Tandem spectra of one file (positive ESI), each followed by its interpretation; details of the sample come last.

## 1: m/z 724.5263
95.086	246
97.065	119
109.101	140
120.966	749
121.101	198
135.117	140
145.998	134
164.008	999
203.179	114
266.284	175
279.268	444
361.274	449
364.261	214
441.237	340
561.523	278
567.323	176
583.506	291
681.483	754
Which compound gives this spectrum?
Tentative composition C41H75NO7P+. Likely class: Glycerophospholipids. Observed at 57.1 min.
Fragment ions: 95.086 C7H11+; 97.065 C6H9O+; 109.101 C8H13+; 121.101 C9H13+; 135.117 C10H15+; 203.179 C15H23+; 266.284 C18H36N+; 279.268 C19H35O+; 361.274 C23H37O3+; 364.261 C18H39NO4P+; 561.523 C37H69O3+; 583.506 C39H67O3+; 681.483 C39H70O7P+

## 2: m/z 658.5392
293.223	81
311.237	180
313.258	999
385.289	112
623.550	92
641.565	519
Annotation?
Tentative composition C41H72NO5+. Some main peaks are unassigned, so the spectrum may be mixed. Observed at 57.0 min.

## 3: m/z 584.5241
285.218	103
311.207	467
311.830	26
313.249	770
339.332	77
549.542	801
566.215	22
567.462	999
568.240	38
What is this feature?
Tentative composition C35H70NO5+. Some main peaks are unassigned, so the spectrum may be mixed. Observed at 57.4 min.

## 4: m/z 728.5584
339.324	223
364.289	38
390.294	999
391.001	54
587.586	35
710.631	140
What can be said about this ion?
Tentative composition C41H79NO7P+. A better scan would help confirm this. Observed at 57.3 min.

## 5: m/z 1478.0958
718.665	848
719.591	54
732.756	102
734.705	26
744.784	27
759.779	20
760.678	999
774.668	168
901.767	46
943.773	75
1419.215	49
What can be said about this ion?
Tentative composition C82H156N2NaO14P2+. This ion alone may not settle the call. Some main peaks are unassigned, so the spectrum may be mixed. Observed at 57.2 min.

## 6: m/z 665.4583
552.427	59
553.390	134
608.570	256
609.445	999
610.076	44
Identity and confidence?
Tentatively Tris(2,4-di-tert-butylphenyl)phosphate, CC(C)(C)c1ccc(OP(=O)(Oc2ccc(C(C)(C)C)cc2C(C)(C)C)Oc2ccc(C(C)(C)C)cc2C(C)(C)C)c(C(C)(C)C)c1 (C42H63O4P, [M+H]+). What was isolated is the M+2 isotope of that ion. Observed at 57.5 min.

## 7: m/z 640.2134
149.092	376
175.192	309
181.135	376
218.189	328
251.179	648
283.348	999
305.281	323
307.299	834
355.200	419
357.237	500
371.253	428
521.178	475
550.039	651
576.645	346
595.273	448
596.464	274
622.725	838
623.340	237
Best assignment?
Small ions: 149.092 C5H13N2O3+. Formula: undetermined. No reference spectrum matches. Observed at 57.4 min.

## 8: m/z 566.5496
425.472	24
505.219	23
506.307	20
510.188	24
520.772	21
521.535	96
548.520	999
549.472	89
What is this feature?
Tentative composition C36H72NO3+. A better scan would help confirm this. Observed at 57.7 min.

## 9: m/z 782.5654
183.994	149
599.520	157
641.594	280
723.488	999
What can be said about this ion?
The ion is C42H82NNaO8P+. A better scan would help confirm this. Observed at 56.8 min.

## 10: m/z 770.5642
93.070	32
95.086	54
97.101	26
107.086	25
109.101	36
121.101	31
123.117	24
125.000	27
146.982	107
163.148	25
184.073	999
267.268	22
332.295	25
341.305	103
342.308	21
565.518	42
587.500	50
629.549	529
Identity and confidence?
Tentative composition C43H81NO8P+. A better scan would help confirm this. Observed at 57.6 min.
Fragment ions: 95.086 C7H11+; 184.073 C5H15NO4P+; 341.305 C21H41O3+; 565.518 C36H69O4+; 629.549 C41H73O4+

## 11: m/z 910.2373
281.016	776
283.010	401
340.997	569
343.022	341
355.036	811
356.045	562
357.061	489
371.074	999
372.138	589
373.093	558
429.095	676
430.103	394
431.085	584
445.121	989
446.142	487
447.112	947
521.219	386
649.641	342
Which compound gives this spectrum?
Reads as siloxane background ion. A better scan would help confirm this. Observed at 57.2 min.

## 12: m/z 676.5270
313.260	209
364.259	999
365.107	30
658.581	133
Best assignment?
The ion is C37H75NO7P+. Observed at 56.6 min.

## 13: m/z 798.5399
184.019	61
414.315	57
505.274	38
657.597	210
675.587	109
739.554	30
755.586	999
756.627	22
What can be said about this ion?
The ion is C45H78NNaO7P+. A better scan would help confirm this. Some main peaks are unassigned, so the spectrum may be mixed. Observed at 56.9 min.

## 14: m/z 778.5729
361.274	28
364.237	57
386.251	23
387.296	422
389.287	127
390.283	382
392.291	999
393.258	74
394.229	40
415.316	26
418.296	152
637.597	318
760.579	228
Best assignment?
The ion is C45H81NO7P+. Observed at 57.6 min.

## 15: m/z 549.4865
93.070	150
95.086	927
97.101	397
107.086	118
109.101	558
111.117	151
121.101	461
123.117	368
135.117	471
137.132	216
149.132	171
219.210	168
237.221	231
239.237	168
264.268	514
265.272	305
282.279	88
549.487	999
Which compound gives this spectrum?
C35H65O4+; most likely C35H66O5 as [M+H-H2O]+. No structure assigned. A better scan would help confirm this. Observed at 57.5 min.
Fragment ions: 93.070 C7H9+; 95.086 C7H11+; 97.101 C7H13+; 107.086 C8H11+; 109.101 C8H13+; 111.117 C8H15+; 121.101 C9H13+; 123.117 C9H15+; 135.117 C10H15+; 137.132 C10H17+; 149.132 C11H17+; 219.210 C16H27+; 237.221 C16H29O+; 239.237 C16H31O+; 549.487 C35H65O4+ (precursor)

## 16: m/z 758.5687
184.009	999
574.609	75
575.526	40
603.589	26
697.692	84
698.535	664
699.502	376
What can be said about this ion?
Tentative composition C42H81NO8P+. A better scan would help confirm this. Observed at 56.5 min.

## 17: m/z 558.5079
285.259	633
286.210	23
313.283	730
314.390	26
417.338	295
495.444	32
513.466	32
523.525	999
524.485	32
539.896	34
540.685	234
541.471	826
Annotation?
Tentative composition C33H68NO5+. A better scan would help confirm this. Observed at 56.9 min.

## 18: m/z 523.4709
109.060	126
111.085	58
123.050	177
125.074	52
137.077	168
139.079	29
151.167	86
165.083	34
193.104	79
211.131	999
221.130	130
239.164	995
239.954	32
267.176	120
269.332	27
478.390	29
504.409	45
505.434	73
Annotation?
The ion is C33H63O4+. A better scan would help confirm this. Observed at 56.9 min.

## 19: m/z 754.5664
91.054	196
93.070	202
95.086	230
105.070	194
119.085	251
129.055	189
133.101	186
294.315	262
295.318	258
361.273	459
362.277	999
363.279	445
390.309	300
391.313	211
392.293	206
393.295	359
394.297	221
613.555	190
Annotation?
Small ions: 133.101 C10H13+, 129.055 C6H9O3+, 119.085 C9H11+, 105.070 C8H9+, 95.086 C7H11+, 93.070 C7H9+, 91.054 C7H7+. Formula: undetermined. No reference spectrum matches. Observed at 57.4 min.

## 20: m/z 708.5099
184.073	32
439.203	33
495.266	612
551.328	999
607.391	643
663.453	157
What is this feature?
Neutral losses: C2H7N to 663.453. Candidate ion formulas, none certain: C44H71NO4P+ (score 0.12, explains 100%). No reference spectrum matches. Observed at 57.4 min.

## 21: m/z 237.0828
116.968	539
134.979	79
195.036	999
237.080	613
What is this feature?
Probably not a sample metabolite as such: calcium adduct ion, CaC8H21O3S+. Observed at 56.4 min.

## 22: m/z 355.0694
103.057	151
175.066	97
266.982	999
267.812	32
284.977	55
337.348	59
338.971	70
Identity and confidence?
Reads as siloxane background ion. A better scan would help confirm this. Observed at 57.5 min.

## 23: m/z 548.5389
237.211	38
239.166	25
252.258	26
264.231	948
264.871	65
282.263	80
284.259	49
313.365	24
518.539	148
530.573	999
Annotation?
The ion is C36H70NO2+. A better scan would help confirm this. Observed at 57.6 min.

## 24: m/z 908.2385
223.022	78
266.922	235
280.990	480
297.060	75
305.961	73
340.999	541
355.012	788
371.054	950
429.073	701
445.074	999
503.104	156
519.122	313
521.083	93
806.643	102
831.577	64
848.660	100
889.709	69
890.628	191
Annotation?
Reads as siloxane background ion. A better scan would help confirm this. Observed at 57.2 min.

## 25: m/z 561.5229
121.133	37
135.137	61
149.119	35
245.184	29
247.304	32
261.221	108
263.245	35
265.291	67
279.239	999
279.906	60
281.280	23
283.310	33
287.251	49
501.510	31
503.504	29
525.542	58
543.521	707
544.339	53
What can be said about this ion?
Tentative composition C37H69O3+. A better scan would help confirm this. Some main peaks are unassigned, so the spectrum may be mixed. Observed at 57.2 min.

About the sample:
Organism: Mus musculus
Acquired on: LTQ Orbitrap Velos Pro
Run details: time: 4 days; material: lung; method: lipidomics LC-MS/MS positive mode, LTQ Orbitrap Velos Pro
Study: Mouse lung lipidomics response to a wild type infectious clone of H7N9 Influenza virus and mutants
